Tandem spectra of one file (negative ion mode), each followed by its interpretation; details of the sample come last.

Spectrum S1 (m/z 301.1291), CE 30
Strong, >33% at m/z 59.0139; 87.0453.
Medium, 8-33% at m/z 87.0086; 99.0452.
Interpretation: Tentative composition C14H21O7-. (p = 0.87) The spectrum may be mixed. Eluted at 601 s.
Assigned peaks: 99.0452: C5H7O2-; 87.0453: C4H7O2-; 87.0086: C3H3O3-; 59.0139: C2H3O2-

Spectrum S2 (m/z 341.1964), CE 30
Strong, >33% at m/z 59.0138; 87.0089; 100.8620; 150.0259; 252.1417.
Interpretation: Tentative composition C18H29O6-. (p = 0.89) The spectrum may be mixed. Eluted at 601 s.
Assigned peaks: 87.0089: C3H3O3-; 59.0138: C2H3O2-

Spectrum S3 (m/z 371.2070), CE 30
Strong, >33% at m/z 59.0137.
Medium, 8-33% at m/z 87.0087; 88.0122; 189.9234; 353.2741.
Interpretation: Tentative composition C19H31O7-. (p = 0.87) The spectrum may be mixed. Eluted at 601 s.
Assigned peaks: 87.0087: C3H3O3-; 59.0137: C2H3O2-

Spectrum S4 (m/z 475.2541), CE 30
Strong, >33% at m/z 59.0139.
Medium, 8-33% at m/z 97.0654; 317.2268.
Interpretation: The ion is C23H39O10-. A better scan would help confirm this. (p = 0.94) The spectrum may be mixed. Eluted at 601 s.
Assigned peaks: 97.0654: C6H9O-; 59.0139: C2H3O2-

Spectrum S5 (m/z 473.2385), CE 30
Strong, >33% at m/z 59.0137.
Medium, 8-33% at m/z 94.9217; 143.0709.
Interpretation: Tentative composition C23H37O10-. This ion alone may not settle the call. (p = 0.83) The spectrum may be mixed. Eluted at 601 s.
Assigned peaks: 143.0709: C7H11O3-; 59.0137: C2H3O2-

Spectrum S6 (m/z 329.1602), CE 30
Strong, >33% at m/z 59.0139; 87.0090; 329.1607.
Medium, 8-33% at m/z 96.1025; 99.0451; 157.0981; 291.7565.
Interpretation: Tentative composition C16H25O7-. (p = 0.87) The spectrum may be mixed. Eluted at 602 s.
Assigned peaks: 329.1607: C16H25O7- precursor; 99.0451: C5H7O2-; 87.0090: C3H3O3-; 59.0139: C2H3O2-

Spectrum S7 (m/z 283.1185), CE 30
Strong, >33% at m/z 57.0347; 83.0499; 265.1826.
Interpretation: Tentative composition C14H19O6-. (p = 0.66) The spectrum may be mixed. Eluted at 602 s.
Assigned peaks: 83.0499: C5H7O-; 57.0347: C3H5O-

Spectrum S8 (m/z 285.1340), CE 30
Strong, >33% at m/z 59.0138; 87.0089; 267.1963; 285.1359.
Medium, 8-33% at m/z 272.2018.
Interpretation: Tentative composition C14H21O6-. (p = 0.79) The spectrum may be mixed. Eluted at 602 s.
Assigned peaks: 285.1359: C14H21O6- precursor; 87.0089: C3H3O3-; 59.0138: C2H3O2-

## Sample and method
Organism: Caenorhabditis elegans
Acquired on: Thermo Orbitrap ID-X Tribrid
Genotype: wild type
Medium: NGM plates with OP50, 51 mM NaCl
Material: whole worms (day 1 adults)
Time: day 1 adult
Method: negative mode lipidomics, C18
This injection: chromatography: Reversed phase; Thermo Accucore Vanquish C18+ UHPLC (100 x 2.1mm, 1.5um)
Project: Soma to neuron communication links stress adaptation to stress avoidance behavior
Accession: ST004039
